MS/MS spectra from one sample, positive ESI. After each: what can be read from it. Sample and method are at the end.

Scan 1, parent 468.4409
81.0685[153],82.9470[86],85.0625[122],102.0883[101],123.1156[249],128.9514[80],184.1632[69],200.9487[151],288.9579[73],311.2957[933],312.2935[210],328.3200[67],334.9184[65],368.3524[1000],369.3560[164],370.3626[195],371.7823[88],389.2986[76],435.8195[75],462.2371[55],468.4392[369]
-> Best ion formula, uncertain: C29H58NO3+. RT = 6.5 min

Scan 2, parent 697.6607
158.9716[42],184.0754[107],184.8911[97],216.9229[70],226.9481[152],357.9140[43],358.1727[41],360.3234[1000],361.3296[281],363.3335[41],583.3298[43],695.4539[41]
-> The ion is C44H86N2NaO2+. A better scan would help confirm this. (p = 0.94). RT = 6.5 min

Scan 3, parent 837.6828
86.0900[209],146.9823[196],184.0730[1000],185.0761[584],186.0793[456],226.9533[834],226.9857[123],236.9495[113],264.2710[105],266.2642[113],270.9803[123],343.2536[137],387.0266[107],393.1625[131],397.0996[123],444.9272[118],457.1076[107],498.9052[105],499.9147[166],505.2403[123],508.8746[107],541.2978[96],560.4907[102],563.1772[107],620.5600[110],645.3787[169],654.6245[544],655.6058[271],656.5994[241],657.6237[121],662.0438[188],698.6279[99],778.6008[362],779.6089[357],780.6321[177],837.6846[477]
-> Best ion formula, uncertain: C49H94N2O6P+. A better scan would help confirm this. RT = 6.5 min

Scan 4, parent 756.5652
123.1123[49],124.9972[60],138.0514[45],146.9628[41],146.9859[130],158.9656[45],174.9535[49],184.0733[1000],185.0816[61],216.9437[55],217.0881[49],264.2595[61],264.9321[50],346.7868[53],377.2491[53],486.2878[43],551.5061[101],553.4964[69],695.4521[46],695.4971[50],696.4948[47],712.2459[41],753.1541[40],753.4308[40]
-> A weak lead: SM 36:5;O3, C41H75N2O7P, [M+NH4]+. (p = 0.59). RT = 6.6 min.
Fragment ions: m/z 124.9972 C4HN2O3+; m/z 174.9535 C3N2O5P+; m/z 184.0733 C5H15NO4P+; m/z 553.4964 C38H65O2+; m/z 695.4971 C40H72O7P+; m/z 696.4948 C39H71NO7P+

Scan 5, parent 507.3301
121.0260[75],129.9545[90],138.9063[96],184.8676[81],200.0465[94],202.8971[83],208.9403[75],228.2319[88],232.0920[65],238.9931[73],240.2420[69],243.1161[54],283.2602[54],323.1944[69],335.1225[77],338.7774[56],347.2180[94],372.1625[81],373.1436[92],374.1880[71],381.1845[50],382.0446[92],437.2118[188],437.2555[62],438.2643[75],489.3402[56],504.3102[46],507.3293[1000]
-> Best ion formula, uncertain: C29H47O7+. A better scan would help confirm this. RT = 6.6 min

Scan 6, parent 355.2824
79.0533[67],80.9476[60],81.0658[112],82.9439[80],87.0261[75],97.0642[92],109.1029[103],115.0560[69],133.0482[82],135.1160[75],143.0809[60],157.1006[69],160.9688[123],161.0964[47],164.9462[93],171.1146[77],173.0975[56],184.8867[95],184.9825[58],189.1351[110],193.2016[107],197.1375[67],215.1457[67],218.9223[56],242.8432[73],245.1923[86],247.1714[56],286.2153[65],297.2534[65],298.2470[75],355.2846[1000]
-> Best ion formula, uncertain: C21H39O4+. A better scan would help confirm this. RT = 6.7 min

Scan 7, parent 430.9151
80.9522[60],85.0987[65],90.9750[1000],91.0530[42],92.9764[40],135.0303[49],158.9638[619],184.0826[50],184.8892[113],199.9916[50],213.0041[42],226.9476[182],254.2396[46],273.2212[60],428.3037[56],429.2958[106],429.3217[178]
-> Likely inorganic or metal-containing ion. (p = 0.80). RT = 6.8 min

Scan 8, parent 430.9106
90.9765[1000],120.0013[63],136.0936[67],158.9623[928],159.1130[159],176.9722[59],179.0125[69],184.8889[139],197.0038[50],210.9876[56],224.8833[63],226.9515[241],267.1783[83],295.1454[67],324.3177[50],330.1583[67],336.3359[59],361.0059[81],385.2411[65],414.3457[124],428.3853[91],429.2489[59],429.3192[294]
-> Likely inorganic or metal-containing ion. (p = 0.80). RT = 6.8 min

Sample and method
Source: Cutibacterium acnes
Acquired on: maXis
Extract: methanol
Method: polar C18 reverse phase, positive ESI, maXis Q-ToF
Medium: fecal culture medium with bile salts
Strain: Propionibacterium acnes HL059PA2
Time: 72 h anaerobic incubation
Material: bacterial culture
Study: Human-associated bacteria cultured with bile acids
